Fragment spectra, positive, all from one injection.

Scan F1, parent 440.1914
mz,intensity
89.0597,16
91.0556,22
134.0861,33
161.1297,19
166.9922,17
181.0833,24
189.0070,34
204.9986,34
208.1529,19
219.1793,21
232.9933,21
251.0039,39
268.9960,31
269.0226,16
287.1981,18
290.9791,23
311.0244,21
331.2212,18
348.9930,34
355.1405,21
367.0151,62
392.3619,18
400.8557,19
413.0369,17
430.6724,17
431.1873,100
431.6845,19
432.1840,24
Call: Fragments with one fitting formula: 89.0597 C4H9O2+. tR 267 s.

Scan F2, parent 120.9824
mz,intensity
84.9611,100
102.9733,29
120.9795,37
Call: Reads as inorganic or metal-containing ion. This scan alone may not settle the call. tR 249 s.

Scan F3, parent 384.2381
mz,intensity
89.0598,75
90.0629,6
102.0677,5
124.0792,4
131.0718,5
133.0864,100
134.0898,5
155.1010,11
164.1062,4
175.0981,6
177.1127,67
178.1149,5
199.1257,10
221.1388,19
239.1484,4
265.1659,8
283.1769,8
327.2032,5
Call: Tentative formulas, best first: C20H34NO6+, score 0.53. Assuming C20H34NO6+: assigned ions: 265.1659 C12H25O6+, 239.1484 C10H23O6+, 221.1388 C10H21O5+, 177.1127 C8H17O4+, 175.0981 C8H15O4+, 164.1062 C10H14NO+, 133.0864 C6H13O3+, 131.0718 C6H11O3+, 89.0598 C4H9O2+. tR 192 s.

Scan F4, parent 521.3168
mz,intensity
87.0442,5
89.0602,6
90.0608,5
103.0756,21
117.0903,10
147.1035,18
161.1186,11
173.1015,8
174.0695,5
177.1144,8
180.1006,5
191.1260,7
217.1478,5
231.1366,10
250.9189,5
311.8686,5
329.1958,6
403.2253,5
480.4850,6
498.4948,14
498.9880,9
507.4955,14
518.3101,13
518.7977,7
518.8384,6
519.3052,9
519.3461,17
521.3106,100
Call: Fragments with one fitting formula: 89.0602 C4H9O2+, 87.0442 C4H7O2+. tR 281 s.

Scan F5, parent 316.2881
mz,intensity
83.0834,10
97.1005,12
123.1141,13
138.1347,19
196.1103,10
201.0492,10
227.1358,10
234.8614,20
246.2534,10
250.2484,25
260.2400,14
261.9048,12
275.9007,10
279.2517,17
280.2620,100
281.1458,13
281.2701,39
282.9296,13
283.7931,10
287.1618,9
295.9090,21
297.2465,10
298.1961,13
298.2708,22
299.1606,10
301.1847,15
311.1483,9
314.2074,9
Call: Ion formula C18H38NO3+; adduct and structure open. This scan alone may not settle the call. tR 288 s.

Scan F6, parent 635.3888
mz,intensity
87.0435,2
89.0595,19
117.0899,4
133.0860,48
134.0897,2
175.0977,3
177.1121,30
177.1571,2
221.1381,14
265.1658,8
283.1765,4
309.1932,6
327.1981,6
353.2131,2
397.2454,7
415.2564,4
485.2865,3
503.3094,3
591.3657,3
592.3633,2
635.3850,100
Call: Tentatively HO-PEG14-OH, OCCOCCOCCOCCOCCOCCOCCOCCOCCOCCOCCOCCOCCOCCO (C28H58O15, [M+H]+). Likely class: Organooxygen compounds. tR 181 s.
Fragment ions: 635.3850: C28H59O15+ (precursor) | 591.3657: C26H55O14+ (C2H4O lost) | 503.3094: C22H47O12+ | 415.2564: C18H39O10+ | 397.2454: C18H37O9+ | 309.1932: C14H29O7+ | 283.1765: C12H27O7+ | 265.1658: C12H25O6+ | 221.1381: C10H21O5+ | 177.1121: C8H17O4+ | 175.0977: C8H15O4+ | 133.0860: C6H13O3+ | 117.0899: C6H13O2+ | 89.0595: C4H9O2+ | 87.0435: C4H7O2+
Candidates for C28H58O15 [M+H]+, with the chance of each: HO-PEG14-OH, OCCOCCOCCOCCOCCOCCOCCOCCOCCOCCOCCOCCOCCOCCO, p=66% | none of these, p=34%

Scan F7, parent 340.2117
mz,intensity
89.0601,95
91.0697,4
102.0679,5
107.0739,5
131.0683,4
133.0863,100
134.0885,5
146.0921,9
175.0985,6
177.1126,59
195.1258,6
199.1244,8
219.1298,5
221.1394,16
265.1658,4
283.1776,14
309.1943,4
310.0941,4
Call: Fragments with one fitting formula: 89.0601 C4H9O2+. Tentative formulas, best first: C18H30NO5+, score 0.57. tR 185 s.

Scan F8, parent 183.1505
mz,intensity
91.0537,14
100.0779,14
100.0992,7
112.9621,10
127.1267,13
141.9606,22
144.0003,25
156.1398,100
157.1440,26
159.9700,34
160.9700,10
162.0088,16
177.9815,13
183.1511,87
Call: Ion formula probably C10H19N2O+. tR 197 s.

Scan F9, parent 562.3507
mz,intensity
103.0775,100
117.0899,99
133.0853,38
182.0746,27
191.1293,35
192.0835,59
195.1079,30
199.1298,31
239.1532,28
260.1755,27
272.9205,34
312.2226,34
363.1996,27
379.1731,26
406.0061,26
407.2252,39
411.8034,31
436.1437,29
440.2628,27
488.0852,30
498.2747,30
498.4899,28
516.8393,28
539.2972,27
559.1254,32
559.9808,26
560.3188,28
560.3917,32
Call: Ion formula probably C28H53NO8P+. Much of the strong signal is not assigned to this ion. tR 263 s.

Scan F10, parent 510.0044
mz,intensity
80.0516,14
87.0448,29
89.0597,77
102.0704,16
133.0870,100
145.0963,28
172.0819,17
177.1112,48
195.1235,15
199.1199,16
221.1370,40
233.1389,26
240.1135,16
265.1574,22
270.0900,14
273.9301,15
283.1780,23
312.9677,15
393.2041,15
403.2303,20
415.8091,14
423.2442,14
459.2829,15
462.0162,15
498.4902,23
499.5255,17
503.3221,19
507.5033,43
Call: Fragments with one fitting formula: 89.0597 C4H9O2+, 87.0448 C4H7O2+. tR 246 s.

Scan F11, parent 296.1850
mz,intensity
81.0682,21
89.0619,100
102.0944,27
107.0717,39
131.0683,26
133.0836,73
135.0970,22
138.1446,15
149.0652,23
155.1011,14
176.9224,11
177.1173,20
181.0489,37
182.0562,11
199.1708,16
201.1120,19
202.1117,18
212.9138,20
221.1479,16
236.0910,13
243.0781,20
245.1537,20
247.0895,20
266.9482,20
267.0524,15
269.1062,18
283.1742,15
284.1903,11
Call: Ion formula probably C16H26NO4+. This scan alone may not settle the call. Much of the strong signal is not assigned to this ion. tR 179 s.

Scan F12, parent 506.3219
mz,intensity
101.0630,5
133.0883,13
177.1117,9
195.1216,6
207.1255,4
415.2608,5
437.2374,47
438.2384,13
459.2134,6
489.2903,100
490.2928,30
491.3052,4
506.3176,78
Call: C21H48NO12+; most likely C21H44O12 as [M+NH4]+. No structure assigned. Likely class: Glycerolipids. This scan alone may not settle the call. tR 155 s.
Fragment ions: 506.3176: C21H48NO12+ (precursor) | 489.2903: C21H45O12+ (NH3 lost) | 195.1216: C8H19O5+ | 177.1117: C8H17O4+
Candidates for C21H44O12 [M+NH4]+, with the chance of each: OCCOCCOCCOCCOCCOCC(O)COCCOCCOCCOCCO (in silico), p=6% | OCCOCCOCCOCCOCCOCCOCC(O)COCCOCCOCCO (in silico), p=4% | none of these, p=90%

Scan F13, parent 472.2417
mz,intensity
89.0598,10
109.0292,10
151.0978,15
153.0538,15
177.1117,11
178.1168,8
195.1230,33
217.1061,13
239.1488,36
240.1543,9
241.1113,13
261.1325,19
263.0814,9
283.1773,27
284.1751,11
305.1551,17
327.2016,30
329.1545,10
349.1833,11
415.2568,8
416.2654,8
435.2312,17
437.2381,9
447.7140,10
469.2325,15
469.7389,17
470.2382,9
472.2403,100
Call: Fragments with one fitting formula: 89.0598 C4H9O2+. tR 187 s.

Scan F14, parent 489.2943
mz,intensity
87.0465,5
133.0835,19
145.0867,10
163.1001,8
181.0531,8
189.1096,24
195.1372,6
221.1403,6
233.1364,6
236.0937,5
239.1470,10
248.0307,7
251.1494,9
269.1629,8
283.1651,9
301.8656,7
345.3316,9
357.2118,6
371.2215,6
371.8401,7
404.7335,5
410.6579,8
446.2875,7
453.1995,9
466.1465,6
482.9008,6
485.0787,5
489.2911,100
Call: Ion formula probably C21H45O12+. This scan alone may not settle the call. tR 157 s.

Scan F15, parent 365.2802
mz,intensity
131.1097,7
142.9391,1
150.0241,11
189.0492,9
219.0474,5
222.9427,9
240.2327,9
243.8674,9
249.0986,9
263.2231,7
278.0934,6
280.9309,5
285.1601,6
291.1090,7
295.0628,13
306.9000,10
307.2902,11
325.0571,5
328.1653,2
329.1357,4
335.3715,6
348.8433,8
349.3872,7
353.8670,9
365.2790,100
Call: Ion formula probably C19H38N2NaO3+. This scan alone may not settle the call. tR 280 s.

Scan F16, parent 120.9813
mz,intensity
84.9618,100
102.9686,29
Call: Likely calcium adduct ion: CaCH5O4+. This scan alone may not settle the call. tR 253 s.

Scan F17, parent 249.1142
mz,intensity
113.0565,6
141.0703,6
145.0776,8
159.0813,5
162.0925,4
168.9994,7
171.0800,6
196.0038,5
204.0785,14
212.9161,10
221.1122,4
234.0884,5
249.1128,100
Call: Ion formula probably C14H17O4+. This scan alone may not settle the call. tR 172 s.

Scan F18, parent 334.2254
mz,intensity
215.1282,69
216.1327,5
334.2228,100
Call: Tentative formulas, best first: C16H32NO6+, score 0.11. tR 157 s.

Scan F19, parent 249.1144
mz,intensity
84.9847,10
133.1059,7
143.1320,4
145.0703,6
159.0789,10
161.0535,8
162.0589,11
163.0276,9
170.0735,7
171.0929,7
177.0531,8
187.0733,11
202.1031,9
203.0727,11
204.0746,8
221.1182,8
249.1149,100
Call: Ion formula C14H17O4+; adduct and structure open. This scan alone may not settle the call. tR 175 s.

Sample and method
Source: Homo sapiens
MS platform: maXis
This injection: clinical group: healthy; method: C18 reverse phase, ESI positive, maXis; material: facial skin swab; extract: ethanol-water 1:1
Project: Shiseido skin samples
Accession: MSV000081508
